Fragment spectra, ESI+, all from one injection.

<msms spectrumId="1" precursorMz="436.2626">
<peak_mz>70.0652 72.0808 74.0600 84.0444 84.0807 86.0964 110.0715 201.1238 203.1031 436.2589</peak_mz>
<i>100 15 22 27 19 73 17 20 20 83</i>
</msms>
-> Fragments with one fitting formula: 110.0715 C5H8N3+, 86.0964 C5H12N+, 84.0807 C5H10N+, 84.0444 C4H6NO+, 74.0600 C3H8NO+, 72.0808 C4H10N+, 70.0652 C4H8N+. Retention time: 201 s.

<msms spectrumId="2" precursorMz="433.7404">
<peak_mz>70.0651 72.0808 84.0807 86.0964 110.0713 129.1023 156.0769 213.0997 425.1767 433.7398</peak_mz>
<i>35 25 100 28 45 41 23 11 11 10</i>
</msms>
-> Fragments with one fitting formula: 156.0769 C6H10N3O2+, 129.1023 C6H13N2O+, 110.0713 C5H8N3+, 86.0964 C5H12N+, 84.0807 C5H10N+, 72.0808 C4H10N+, 70.0651 C4H8N+. Retention time: 199 s.

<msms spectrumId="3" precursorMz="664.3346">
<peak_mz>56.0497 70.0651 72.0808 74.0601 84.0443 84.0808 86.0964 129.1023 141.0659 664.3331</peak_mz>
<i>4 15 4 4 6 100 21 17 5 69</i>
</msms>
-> Fragments with one fitting formula: 129.1023 C6H13N2O+, 86.0964 C5H12N+, 84.0808 C5H10N+, 84.0443 C4H6NO+, 70.0651 C4H8N+. Tentative formulas, best first: C35H46N5O8+ (97% of fragment height). Retention time: 205 s.

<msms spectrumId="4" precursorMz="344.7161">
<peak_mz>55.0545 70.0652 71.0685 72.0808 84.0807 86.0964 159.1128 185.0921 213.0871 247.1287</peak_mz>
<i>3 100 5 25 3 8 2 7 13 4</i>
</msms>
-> Fragments with one fitting formula: 86.0964 C5H12N+, 72.0808 C4H10N+, 70.0652 C4H8N+. Retention time: 205 s.

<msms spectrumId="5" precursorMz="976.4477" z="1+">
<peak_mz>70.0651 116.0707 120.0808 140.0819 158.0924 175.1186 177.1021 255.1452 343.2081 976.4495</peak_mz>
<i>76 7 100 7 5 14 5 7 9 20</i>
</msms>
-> Tentatively CC(N)C(=O)NCC(=O)NC(Cc1ccccc1)C(=O)NC(C)C(=O)NCC(=O)NC(CC(=O)O)C(=O)NC(CC(=O)O)C(=O)NC(C)C(=O)N1CCCC1C(=O)NC(CCCN=C(N)N)C(=O)O or a related isomer (C41H61N13O15, [M+H]+). (p = 0.51). Retention time: 199 s.
Peaks: 976.4495: precursor; 255.1452: C11H19N4O3+; 177.1021: C10H13N2O+; 175.1186: C6H15N4O2+; 158.0924: C6H12N3O2+; 140.0819: C6H10N3O+; 120.0808: C8H10N+; 116.0707: C5H10NO2+; 70.0651: C4H8N+
Possible structures for C41H61N13O15 [M+H]+ (probability): CC(N)C(=O)NCC(=O)NC(Cc1ccccc1)C(=O)NC(C)C(=O)NCC(=O)NC(CC(=O)O)C(=O)NC(CC(=O)O)C(=O)NC(C)C(=O)N1CCCC1C(=O)NC(CCCN=C(N)N)C(=O)O, p=29%; other, p=71%

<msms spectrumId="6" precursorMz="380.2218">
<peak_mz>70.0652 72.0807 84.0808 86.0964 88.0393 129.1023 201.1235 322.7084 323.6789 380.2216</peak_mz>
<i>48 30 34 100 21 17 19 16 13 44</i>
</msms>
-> Fragments with one fitting formula: 129.1023 C6H13N2O+, 88.0393 C3H6NO2+, 86.0964 C5H12N+, 84.0808 C5H10N+, 72.0807 C4H10N+, 70.0652 C4H8N+. Tentative formulas, best first: C16H34N3O5S+ (80% of fragment height). Retention time: 204 s.

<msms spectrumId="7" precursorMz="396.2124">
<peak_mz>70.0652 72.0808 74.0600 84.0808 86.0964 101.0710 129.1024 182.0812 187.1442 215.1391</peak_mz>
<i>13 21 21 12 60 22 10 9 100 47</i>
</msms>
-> Ion C19H30N3O6+, likely [M+H]+ of C19H29N3O6; structure open. Class: Polypeptides. (p = 0.99). Retention time: 212 s.
Peaks: 215.1391: C10H19N2O3+; 187.1442: C9H19N2O2+; 182.0812: C9H12NO3+; 129.1024: C6H13N2O+; 101.0710: C4H9N2O+; 86.0964: C5H12N+; 84.0808: C5H10N+; 74.0600: C3H8NO+; 72.0808: C4H10N+; 70.0652: C4H8N+
Possible structures for C19H29N3O6 [M+H]+ (probability): Thr-Leu-Tyr, CC(C)CC(NC(=O)C(N)C(C)O)C(=O)NC(Cc1ccc(O)cc1)C(=O)O, p=27%; Thr-Ile-Tyr, CCC(C)C(NC(=O)C(N)C(C)O)C(=O)NC(Cc1ccc(O)cc1)C(=O)O, p=11%; other, p=62%

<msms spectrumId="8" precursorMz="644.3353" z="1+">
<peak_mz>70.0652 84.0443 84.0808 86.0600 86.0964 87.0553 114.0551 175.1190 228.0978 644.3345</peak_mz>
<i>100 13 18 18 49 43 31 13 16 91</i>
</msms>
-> Best ion formula, uncertain: C26H46N9O10+. (p = 0.77). Retention time: 204 s.
Peaks: 644.3345: precursor; 228.0978: C9H14N3O4+; 175.1190: C6H15N4O2+; 114.0551: C5H8NO2+; 87.0553: C3H7N2O+; 86.0964: C5H12N+; 86.0600: C4H8NO+; 84.0808: C5H10N+; 84.0443: C4H6NO+; 70.0652: C4H8N+

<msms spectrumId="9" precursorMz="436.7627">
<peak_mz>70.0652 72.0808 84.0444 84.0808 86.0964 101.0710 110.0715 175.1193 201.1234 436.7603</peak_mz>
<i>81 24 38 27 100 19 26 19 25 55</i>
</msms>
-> Fragments with one fitting formula: 110.0715 C5H8N3+, 101.0710 C4H9N2O+, 86.0964 C5H12N+, 84.0808 C5H10N+, 84.0444 C4H6NO+, 72.0808 C4H10N+, 70.0652 C4H8N+. Retention time: 201 s.

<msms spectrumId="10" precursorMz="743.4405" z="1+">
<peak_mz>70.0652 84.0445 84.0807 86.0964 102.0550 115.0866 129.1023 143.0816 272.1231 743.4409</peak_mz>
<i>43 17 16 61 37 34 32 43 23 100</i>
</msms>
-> Fragments with one fitting formula: 143.0816 C6H11N2O2+, 129.1023 C6H13N2O+, 115.0866 C5H11N2O+, 102.0550 C4H8NO2+, 86.0964 C5H12N+, 84.0807 C5H10N+, 84.0445 C4H6NO+, 70.0652 C4H8N+. Retention time: 212 s.

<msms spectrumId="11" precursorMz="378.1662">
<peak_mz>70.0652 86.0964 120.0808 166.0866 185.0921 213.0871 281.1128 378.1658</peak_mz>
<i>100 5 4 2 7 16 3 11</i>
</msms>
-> [M+H]+ of C18H23N3O6; probably Pro-Asp-Phe, O=C(O)CC(NC(=O)C1CCCN1)C(=O)NC(Cc1ccccc1)C(=O)O or a near isomer. (p = 0.75). Retention time: 212 s.
Peaks: 378.1658: precursor; 213.0871: C9H13N2O4+; 185.0921: C8H13N2O3+; 120.0808: C8H10N+; 86.0964: C5H12N+; 70.0652: C4H8N+
Possible structures for C18H23N3O6 [M+H]+ (probability): Pro-Asp-Phe, O=C(O)CC(NC(=O)C1CCCN1)C(=O)NC(Cc1ccccc1)C(=O)O, p=75%; other, p=25%

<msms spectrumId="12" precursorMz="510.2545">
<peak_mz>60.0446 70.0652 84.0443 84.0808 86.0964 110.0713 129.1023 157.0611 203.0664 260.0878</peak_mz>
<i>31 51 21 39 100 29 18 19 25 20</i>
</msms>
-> Best ion formula, uncertain: C21H37N5NaO8+. This ion alone may not settle the call. (p = 0.50). Retention time: 210 s.
Peaks: 260.0878: C9H14N3O6+; 203.0664: C7H11N2O5+; 157.0611: C6H9N2O3+; 129.1023: C6H13N2O+; 110.0713: C5H8N3+; 86.0964: C5H12N+; 84.0808: C5H10N+; 84.0443: C4H6NO+; 70.0652: C4H8N+; 60.0446: C2H6NO+

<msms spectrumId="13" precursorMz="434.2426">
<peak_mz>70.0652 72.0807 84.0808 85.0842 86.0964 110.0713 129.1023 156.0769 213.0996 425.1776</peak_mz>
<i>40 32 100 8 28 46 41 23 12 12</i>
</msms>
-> Fragments with one fitting formula: 156.0769 C6H10N3O2+, 129.1023 C6H13N2O+, 110.0713 C5H8N3+, 86.0964 C5H12N+, 84.0808 C5H10N+, 72.0807 C4H10N+, 70.0652 C4H8N+. Retention time: 200 s.

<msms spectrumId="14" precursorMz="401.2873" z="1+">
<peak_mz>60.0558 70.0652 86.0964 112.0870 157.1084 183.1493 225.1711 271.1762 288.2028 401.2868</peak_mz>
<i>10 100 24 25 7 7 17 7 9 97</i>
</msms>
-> Tentatively Arg-Ile-Ile, CCC(C)C(NC(=O)C(NC(=O)C(N)CCCN=C(N)N)C(C)CC)C(=O)O or a related isomer (C18H36N6O4, [M+H]+). Class: Polypeptides. (p = 0.52). Retention time: 211 s.
Peaks: 401.2868: precursor; 288.2028: C12H26N5O3+; 271.1762: C12H23N4O3+; 225.1711: C11H21N4O+; 183.1493: C10H19N2O+; 157.1084: C6H13N4O+; 112.0870: C5H10N3+; 86.0964: C5H12N+; 70.0652: C4H8N+
Possible structures for C18H36N6O4 [M+H]+ (probability): Arg-Ile-Ile, CCC(C)C(NC(=O)C(NC(=O)C(N)CCCN=C(N)N)C(C)CC)C(=O)O, p=11%; Arg-Leu-Leu, CC(C)CC(NC(=O)C(CC(C)C)NC(=O)C(N)CCCN=C(N)N)C(=O)O, p=5%; Arg-Leu-Ile, CCC(C)C(NC(=O)C(CC(C)C)NC(=O)C(N)CCCN=C(N)N)C(=O)O, p=4%; other, p=80%

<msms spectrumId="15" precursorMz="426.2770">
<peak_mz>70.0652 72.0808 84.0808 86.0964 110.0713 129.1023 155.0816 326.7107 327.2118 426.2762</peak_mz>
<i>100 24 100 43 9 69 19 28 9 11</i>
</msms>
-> Fragments with one fitting formula: 155.0816 C7H11N2O2+, 129.1023 C6H13N2O+, 110.0713 C5H8N3+, 86.0964 C5H12N+, 84.0808 C5H10N+, 72.0808 C4H10N+, 70.0652 C4H8N+. Retention time: 208 s.

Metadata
Organism: Mus musculus
Instrument: Q Exactive
Study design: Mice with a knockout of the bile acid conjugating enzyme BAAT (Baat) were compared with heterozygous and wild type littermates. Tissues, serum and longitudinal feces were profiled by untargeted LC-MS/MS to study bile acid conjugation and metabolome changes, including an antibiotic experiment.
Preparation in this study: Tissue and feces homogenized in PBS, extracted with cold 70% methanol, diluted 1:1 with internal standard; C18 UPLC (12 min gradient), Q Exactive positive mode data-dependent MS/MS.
Material: ileum
Extract: 70% methanol
Project: BAAT knockout mouse metabolome
